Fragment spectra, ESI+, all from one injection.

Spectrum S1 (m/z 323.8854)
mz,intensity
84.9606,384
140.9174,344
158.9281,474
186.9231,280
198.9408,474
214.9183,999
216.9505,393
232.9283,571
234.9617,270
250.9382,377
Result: Likely inorganic or metal-containing ion. Confidence 0.65. tR 12 s.

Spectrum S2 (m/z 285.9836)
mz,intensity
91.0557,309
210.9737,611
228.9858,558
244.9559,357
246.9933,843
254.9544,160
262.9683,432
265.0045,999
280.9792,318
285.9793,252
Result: Unassigned. tR 51 s.

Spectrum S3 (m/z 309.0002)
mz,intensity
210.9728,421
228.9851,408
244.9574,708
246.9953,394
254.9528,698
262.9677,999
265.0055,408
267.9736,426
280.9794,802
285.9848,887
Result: Likely inorganic or metal-containing ion. Confidence 0.80. tR 52 s.

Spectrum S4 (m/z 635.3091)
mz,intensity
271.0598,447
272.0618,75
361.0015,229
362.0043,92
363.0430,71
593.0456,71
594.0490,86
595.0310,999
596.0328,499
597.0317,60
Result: The ion is C34H43N4O8+. A better scan would help confirm this. Much of the strong signal is not assigned to this ion. tR 261 s.

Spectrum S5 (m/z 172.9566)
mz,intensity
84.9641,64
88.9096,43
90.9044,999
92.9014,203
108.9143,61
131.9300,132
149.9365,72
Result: Likely inorganic or metal-containing ion. Confidence 0.80. tR 356 s.

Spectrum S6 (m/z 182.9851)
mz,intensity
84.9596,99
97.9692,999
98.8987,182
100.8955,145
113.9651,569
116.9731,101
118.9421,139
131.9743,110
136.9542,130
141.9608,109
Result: Likely inorganic or metal-containing ion. Confidence 0.80. tR 383 s.

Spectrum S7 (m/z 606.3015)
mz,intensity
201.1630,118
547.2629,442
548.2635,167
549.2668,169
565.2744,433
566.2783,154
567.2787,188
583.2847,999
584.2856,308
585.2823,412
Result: No confident match or formula. tR 386 s.

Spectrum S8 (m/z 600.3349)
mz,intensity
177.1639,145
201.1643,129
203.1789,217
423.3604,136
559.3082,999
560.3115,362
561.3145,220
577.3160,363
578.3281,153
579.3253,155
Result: Unknown. tR 439 s.

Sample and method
Organism or sample type: Acinonyx jubatus
Instrument: maXis
Health: unhealthy (liver necrosis syndrome or other condition)
Material: feces
Data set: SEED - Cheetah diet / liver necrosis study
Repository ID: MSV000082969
